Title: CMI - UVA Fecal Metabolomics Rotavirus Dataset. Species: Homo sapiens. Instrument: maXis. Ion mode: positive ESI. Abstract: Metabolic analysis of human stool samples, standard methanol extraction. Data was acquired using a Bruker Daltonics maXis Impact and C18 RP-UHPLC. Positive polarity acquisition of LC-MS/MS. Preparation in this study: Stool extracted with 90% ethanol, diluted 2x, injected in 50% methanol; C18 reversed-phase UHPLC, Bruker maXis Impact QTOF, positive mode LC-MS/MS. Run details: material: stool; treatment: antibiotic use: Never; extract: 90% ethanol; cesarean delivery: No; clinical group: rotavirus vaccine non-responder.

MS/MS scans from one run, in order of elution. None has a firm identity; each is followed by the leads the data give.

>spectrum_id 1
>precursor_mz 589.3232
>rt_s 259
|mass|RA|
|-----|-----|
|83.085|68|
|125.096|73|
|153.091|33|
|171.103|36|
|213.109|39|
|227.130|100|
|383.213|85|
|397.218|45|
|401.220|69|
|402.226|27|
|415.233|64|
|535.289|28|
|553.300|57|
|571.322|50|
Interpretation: Best ion formula, uncertain: C29H49O12+. Another ion of the same compound would help confirm this.

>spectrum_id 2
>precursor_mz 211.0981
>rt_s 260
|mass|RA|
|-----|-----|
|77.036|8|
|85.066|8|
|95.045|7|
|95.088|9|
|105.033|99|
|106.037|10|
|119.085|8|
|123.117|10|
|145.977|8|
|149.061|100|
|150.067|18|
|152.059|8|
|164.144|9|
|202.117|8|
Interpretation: Likely 2-(2-Hydroxyethoxy)ethyl benzoate, O=C(OCCOCCO)c1ccccc1 (C11H14O4, [M+H]+). A better scan would help confirm this. Confidence 0.77.
Candidates for C11H14O4 [M+H]+, with the chance of each: 2-(2-Hydroxyethoxy)ethyl benzoate, O=C(OCCOCCO)c1ccccc1 (0.77) | something else (0.23)

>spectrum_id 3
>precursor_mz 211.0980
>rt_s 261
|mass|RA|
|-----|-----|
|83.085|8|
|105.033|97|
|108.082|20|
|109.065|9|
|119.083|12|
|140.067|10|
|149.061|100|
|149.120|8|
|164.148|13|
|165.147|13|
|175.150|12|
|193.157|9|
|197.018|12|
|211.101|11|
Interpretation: C11H15O4+; most likely C11H14O4 as [M+H]+. No structure assigned.

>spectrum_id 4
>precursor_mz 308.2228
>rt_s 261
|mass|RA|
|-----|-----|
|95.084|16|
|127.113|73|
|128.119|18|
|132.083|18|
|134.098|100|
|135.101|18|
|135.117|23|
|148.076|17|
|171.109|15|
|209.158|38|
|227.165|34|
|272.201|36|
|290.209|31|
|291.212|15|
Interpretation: Mass differences fit 2 H2O to 272.201. C18H30NO3+; most likely C18H29NO3 as [M+H]+. No structure assigned. Confidence 0.81.

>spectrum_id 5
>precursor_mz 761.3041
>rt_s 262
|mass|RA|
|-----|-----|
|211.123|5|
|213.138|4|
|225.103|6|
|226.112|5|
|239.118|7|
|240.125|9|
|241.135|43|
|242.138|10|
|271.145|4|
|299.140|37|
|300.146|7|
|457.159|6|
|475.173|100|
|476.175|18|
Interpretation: Best ion formula, uncertain: C39H45N4O12+. Confidence 0.61.
Candidates for C39H44N4O12 [M+H]+, with the chance of each: Bilirubin glucuronide, C=CC1=C(C)C(=Cc2[nH]c(Cc3[nH]c(C=C4NC(=O)C(C)=C4C=C)c(C)c3CCC(=O)O)c(CCC(=O)OC3OC(C(=O)O)C(O)C(O)C3O)c2C)NC1=O (0.16) | C=CC1=C(C)C(=Cc2[nH]c(Cc3c(CCC(=O)O)c(C)c(C=C4NC(=O)C(C)=C4C=C)n3C3OC(C(=O)O)C(O)C(O)C3O)c(CCC(=O)O)c2C)NC1=O (in silico) (0.06) | mono(glucosyluronic acid)bilirubin, C=CC1=C(C)C(=Cc2[nH]c(Cc3[nH]c(C=C4NC(=O)C(C)=C4C=C)c(C)c3CCC(=O)OC3OC(C(=O)O)C(O)C(O)C3O)c(CCC(=O)O)c2C)NC1=O (0.05) | C=CC1=C(C)C(=Cc2[nH]c(Cc3[nH]c(C=C4NC(=O)C(C)=C4C=C)c(C)c3CCC(=O)O)c(CCC(=O)OC3C(O)C(O)OC(C(=O)O)C3O)c2C)NC1=O (0.03) | something else (0.70)

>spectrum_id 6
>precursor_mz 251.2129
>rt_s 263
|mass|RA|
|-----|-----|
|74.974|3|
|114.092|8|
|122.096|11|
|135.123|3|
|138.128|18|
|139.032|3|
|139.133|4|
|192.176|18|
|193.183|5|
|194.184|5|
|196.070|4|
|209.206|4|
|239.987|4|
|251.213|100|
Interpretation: Best ion formula, uncertain: C15H27N2O+.

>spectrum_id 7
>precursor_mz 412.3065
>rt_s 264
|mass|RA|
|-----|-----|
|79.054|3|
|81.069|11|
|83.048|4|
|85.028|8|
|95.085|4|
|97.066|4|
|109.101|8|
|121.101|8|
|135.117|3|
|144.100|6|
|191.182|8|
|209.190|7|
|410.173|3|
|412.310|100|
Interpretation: Best ion formula, uncertain: C23H42NO5+.

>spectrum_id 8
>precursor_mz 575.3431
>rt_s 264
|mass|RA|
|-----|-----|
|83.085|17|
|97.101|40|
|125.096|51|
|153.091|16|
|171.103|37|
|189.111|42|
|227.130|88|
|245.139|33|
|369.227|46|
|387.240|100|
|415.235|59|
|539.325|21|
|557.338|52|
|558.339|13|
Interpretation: Mass differences fit 2 H2O to 539.325. Best ion formula, uncertain: C29H51O11+.

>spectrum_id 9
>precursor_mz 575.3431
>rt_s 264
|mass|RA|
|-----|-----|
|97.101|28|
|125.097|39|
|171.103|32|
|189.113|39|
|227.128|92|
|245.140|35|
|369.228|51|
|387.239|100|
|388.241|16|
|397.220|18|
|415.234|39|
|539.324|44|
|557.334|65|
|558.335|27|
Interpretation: Mass differences fit H2O to 557.334, 2 H2O to 539.324. Best ion formula, uncertain: C29H51O11+.

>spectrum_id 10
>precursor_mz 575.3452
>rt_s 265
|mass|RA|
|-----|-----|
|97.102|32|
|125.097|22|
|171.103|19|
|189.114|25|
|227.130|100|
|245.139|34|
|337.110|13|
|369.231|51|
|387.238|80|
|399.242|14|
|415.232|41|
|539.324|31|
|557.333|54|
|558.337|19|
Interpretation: Mass differences fit H2O to 557.333, 2 H2O to 539.324. Best ion formula, uncertain: C29H51O11+.

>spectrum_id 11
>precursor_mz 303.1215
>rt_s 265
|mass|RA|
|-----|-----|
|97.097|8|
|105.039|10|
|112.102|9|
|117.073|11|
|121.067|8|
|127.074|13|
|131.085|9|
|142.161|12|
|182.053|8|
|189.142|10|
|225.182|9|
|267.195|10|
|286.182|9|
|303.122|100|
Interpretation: Best ion formula, uncertain: C15H20NaO5+.

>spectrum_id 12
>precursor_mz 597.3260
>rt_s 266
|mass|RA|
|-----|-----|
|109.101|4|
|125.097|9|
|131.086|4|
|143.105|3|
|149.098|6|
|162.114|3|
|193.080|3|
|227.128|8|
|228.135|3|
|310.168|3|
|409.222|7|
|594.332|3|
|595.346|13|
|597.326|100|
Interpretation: Composition C29H50NaO11+; not identified further. A better scan would help confirm this.

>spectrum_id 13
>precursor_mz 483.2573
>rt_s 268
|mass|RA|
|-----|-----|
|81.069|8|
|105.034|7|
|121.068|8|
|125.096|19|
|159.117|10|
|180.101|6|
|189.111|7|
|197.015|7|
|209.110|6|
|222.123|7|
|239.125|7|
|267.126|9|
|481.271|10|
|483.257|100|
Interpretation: Best ion formula, uncertain: C23H40NaO9+. Another ion of the same compound would help confirm this.

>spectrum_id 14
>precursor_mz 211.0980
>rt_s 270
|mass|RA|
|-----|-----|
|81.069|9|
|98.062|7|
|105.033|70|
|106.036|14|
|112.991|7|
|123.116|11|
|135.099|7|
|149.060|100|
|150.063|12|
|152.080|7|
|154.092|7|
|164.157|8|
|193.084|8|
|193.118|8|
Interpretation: Likely 2-(2-Hydroxyethoxy)ethyl benzoate, O=C(OCCOCCO)c1ccccc1 (C11H14O4, [M+H]+). Class: Benzene and substituted derivatives. A better scan would help confirm this. Confidence 0.70.
Candidates for C11H14O4 [M+H]+, with the chance of each: 2-(2-Hydroxyethoxy)ethyl benzoate, O=C(OCCOCCO)c1ccccc1 (0.70) | something else (0.30)

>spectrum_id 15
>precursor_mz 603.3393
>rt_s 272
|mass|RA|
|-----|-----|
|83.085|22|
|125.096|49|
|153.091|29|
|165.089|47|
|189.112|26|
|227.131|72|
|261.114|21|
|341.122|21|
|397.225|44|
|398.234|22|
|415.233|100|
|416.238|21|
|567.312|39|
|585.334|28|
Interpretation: Composition C30H51O12+; not identified further. A better scan would help confirm this.

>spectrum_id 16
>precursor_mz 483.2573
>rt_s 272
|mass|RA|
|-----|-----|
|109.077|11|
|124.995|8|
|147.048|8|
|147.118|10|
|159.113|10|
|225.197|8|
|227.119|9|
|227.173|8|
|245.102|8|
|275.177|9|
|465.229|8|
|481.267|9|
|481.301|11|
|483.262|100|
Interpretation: Best ion formula, uncertain: C23H40NaO9+. Another ion of the same compound would help confirm this.

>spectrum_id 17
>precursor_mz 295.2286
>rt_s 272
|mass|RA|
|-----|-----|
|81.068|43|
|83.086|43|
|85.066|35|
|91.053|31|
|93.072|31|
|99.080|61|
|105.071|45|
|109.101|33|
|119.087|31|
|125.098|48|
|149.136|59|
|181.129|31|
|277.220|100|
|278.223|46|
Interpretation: Composition C18H31O3+; not identified further.

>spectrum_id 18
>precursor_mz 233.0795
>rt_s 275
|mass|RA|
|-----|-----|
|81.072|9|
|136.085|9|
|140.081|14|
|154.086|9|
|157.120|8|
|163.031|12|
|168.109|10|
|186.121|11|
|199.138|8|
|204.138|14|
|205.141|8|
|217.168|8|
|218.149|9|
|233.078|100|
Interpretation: Best ion formula, uncertain: C11H14NaO4+. Another ion of the same compound would help confirm this.

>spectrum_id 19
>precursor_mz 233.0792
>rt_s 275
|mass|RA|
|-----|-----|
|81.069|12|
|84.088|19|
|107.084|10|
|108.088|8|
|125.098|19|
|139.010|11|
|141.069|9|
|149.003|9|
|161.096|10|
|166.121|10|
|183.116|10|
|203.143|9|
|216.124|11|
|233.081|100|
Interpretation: Composition C11H14NaO4+; not identified further. Another ion of the same compound would help confirm this.

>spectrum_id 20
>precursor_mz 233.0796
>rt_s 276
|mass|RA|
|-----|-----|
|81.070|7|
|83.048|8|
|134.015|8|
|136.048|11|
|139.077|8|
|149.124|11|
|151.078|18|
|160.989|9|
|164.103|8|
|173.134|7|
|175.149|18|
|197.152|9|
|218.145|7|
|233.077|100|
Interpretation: Fragments with one fitting formula: 81.070 C6H9+.

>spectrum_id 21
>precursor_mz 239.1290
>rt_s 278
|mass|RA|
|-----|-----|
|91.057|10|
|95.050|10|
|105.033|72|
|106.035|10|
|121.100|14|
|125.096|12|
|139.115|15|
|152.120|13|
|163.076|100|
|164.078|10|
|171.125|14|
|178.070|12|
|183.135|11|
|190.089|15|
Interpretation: Composition C13H19O4+; not identified further. A better scan would help confirm this.

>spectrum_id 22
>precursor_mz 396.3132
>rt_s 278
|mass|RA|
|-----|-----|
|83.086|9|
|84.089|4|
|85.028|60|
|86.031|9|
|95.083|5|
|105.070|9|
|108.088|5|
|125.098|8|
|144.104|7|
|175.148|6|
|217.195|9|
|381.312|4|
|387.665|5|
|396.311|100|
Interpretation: Best ion formula, uncertain: C23H42NO4+. Class: Fatty Acyls. Confidence 0.72.

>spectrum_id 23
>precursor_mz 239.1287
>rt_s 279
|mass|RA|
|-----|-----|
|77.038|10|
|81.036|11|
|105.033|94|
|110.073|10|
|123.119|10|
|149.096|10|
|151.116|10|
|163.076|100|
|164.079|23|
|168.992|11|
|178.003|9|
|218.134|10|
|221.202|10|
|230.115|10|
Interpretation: C13H19O4+; most likely C13H18O4 as [M+H]+. No structure assigned. Confidence 0.85.

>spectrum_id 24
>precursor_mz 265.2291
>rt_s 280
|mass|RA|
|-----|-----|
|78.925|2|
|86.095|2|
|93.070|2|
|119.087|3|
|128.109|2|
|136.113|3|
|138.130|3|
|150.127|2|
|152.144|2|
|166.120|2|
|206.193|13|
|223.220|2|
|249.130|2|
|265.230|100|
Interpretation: Mass differences fit C2H2O to 223.220. Fragments with one fitting formula: 152.144 C10H18N+, 136.113 C9H14N+, 119.087 C9H11+, 93.070 C7H9+.

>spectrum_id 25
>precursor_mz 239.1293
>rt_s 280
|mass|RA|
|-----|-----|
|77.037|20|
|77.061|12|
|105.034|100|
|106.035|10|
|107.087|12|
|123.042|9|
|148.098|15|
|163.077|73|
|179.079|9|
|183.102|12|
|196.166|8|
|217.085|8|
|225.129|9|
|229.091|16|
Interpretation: Mass differences fit C5H8O4 to 107.087. C13H19O4+; most likely C13H18O4 as [M+H]+. No structure assigned. Confidence 0.71.
Candidates for C13H18O4 [M+H]+, with the chance of each: 4-(2-hydroxyethoxy)butyl benzoate, O=C(OCCCCOCCO)c1ccccc1 (0.06) | [(2R,3S)-2,4-dihydroxy-2,3-dimethylbutyl] benzoate, CC(CO)C(C)(O)COC(=O)c1ccccc1 (0.04) | something else (0.90)

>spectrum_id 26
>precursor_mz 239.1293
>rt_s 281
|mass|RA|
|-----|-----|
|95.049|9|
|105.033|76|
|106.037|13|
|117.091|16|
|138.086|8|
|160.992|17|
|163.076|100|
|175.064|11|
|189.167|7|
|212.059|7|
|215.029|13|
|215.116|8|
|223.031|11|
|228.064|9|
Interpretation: C13H19O4+; most likely C13H18O4 as [M+H]+. No structure assigned. A better scan would help confirm this. Confidence 0.93.
Candidates for C13H18O4 [M+H]+, with the chance of each: 1-(2-hydroxypropoxy)propan-2-yl benzoate, CC(O)COCC(C)OC(=O)c1ccccc1 (0.17) | 1-(1-hydroxypropan-2-yloxy)propan-2-yl benzoate, CC(CO)OCC(C)OC(=O)c1ccccc1 (0.08) | 2-(2-hydroxypropoxy)propyl benzoate, CC(O)COC(C)COC(=O)c1ccccc1 (0.08) | 3-(3-hydroxypropoxy)propyl benzoate, O=C(OCCCOCCCO)c1ccccc1 (0.05) | 2-(1-hydroxypropan-2-yloxy)propyl benzoate, CC(CO)OC(C)COC(=O)c1ccccc1 (0.04) | something else (0.58)

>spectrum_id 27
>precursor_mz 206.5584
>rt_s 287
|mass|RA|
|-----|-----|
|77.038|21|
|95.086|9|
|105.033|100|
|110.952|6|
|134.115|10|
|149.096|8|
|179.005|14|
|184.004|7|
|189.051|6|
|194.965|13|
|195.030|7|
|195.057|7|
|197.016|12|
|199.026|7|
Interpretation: No annotation.

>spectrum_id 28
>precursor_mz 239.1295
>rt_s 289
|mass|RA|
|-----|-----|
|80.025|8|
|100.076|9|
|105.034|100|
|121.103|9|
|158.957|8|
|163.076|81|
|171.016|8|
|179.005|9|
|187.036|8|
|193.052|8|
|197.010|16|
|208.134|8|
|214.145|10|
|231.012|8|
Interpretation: C13H19O4+; most likely C13H18O4 as [M+H]+. No structure assigned. Class: Benzene and substituted derivatives. A better scan would help confirm this. Confidence 0.93.
Candidates for C13H18O4 [M+H]+, with the chance of each: 1-(2-hydroxypropoxy)propan-2-yl benzoate, CC(O)COCC(C)OC(=O)c1ccccc1 (0.17) | 1-(1-hydroxypropan-2-yloxy)propan-2-yl benzoate, CC(CO)OCC(C)OC(=O)c1ccccc1 (0.08) | 2-(2-hydroxypropoxy)propyl benzoate, CC(O)COC(C)COC(=O)c1ccccc1 (0.08) | 3-(3-hydroxypropoxy)propyl benzoate, O=C(OCCCOCCCO)c1ccccc1 (0.05) | 2-(1-hydroxypropan-2-yloxy)propyl benzoate, CC(CO)OC(C)COC(=O)c1ccccc1 (0.04) | something else (0.58)

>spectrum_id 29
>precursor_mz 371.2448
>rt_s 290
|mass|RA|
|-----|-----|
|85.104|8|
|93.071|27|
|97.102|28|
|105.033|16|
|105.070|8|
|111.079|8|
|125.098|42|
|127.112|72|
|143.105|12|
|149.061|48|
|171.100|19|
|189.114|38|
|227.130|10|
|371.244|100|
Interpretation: Best ion formula, uncertain: C20H35O6+. A better scan would help confirm this. Confidence 0.78.
